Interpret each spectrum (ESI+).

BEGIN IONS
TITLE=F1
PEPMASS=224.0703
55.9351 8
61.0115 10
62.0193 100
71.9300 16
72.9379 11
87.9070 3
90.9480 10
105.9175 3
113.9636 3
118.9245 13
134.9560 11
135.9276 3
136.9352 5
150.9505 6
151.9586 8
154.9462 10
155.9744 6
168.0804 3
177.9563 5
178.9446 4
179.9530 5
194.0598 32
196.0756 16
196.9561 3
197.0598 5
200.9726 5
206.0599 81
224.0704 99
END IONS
Neutral losses: H2O to 206.0599, CO to 196.0756, CH2O to 194.0598. Formula: undetermined. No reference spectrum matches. Retention 2.0 min.

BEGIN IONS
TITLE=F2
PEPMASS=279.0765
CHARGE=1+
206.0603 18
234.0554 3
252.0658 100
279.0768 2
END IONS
Tentative composition C16H11N2O3+. Retention 2.5 min.
Fragment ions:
- 206.0603 = C14H8NO+
- 252.0658 = C15H10NO3+
- 279.0768 = C16H11N2O3+ (precursor)

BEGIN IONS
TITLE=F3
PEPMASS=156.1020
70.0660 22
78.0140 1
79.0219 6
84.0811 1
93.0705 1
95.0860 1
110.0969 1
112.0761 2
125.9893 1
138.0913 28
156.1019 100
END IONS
Tentatively 7-hydroxy-2,3,6,7,8,8a-hexahydro-1H-indolizin-5-one, O=C1CC(O)CC2CCCN12 (C8H13NO2, [M+H]+). Retention 0.7 min.
Fragment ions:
- 70.0660 = C4H8N+
- 95.0860 = C7H11+
- 112.0761 = C6H10NO+
- 138.0913 = C8H12NO+
- 156.1019 = C8H14NO2+ (precursor)
Structure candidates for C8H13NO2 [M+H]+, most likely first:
- 7-hydroxy-2,3,6,7,8,8a-hexahydro-1H-indolizin-5-one, O=C1CC(O)CC2CCCN12 0.59
- 2-hydroxy-2,5,6,7,8,8a-hexahydro-1H-indolizin-3-one, O=C1C(O)CC2CCCCN12 0.03
- something else 0.38

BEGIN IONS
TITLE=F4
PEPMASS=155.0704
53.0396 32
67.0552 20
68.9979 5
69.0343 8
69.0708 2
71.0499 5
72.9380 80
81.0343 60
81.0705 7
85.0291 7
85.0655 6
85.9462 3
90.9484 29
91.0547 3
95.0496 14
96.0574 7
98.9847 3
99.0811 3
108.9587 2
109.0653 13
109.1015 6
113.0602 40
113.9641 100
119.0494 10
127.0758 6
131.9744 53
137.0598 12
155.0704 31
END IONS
The ion is C8H11O3+. Much of the strong signal is not assigned to this ion. Retention 1.6 min.

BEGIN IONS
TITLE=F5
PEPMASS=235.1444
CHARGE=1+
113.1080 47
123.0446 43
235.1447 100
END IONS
C13H19N2O2+; most likely C13H18N2O2 as [M+H]+. No structure assigned. Retention 0.3 min.
Fragment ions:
- 113.1080 = C6H13N2+
- 123.0446 = C7H7O2+
- 235.1447 = C13H19N2O2+ (precursor)
Structure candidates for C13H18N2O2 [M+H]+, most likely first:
- Oc1ccc(CN2CC3CNCC3C2)c(O)c1 0.24
- Oc1ccc(CN2CC3CNCC3C2)cc1O 0.13
- something else 0.63

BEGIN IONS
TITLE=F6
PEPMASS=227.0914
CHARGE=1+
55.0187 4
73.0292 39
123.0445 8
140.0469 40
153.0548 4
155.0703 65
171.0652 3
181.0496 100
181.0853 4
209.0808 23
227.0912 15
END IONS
Likely COc1cc(C(=O)CCO)cc(OC)c1O (C11H14O5, [M+H]+). Class: Organooxygen compounds. Retention 1.2 min.
Fragment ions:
- 55.0187 = C3H3O+
- 73.0292 = C3H5O2+
- 123.0445 = C7H7O2+
- 140.0469 = C7H8O3+•
- 155.0703 = C8H11O3+ (piece *c1cc(OC)c(O)c(OC)c1)
- 181.0496 = C9H9O4+
- 209.0808 = C11H13O4+
- 227.0912 = C11H15O5+ (precursor)
Structure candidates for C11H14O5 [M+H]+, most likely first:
- COc1cc(C(=O)CCO)cc(OC)c1O 0.73
- something else 0.27

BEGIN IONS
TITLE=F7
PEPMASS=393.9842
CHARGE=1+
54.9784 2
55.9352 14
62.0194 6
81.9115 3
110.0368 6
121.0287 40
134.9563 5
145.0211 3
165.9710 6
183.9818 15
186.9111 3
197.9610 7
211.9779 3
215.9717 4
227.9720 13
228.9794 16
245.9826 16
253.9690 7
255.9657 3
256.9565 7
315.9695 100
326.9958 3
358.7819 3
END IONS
Likely inorganic or metal-containing ion. Retention 0.9 min.

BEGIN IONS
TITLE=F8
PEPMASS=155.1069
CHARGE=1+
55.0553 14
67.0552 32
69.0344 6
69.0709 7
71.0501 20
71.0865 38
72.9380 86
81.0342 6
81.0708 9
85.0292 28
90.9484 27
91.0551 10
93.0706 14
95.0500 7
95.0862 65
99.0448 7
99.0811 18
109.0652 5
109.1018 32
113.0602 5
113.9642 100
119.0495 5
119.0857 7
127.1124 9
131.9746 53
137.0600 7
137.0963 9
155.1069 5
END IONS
The ion is C9H15O2+. Much of the strong signal is not assigned to this ion. Retention 2.5 min.

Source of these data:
Organism: Bruguiera cylindrica
MS platform: Q Exactive
Extract: ethyl acetate (100%)
Method: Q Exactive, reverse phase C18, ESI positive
Material: leaves
Title: sdiv ecometabolomics toydataset
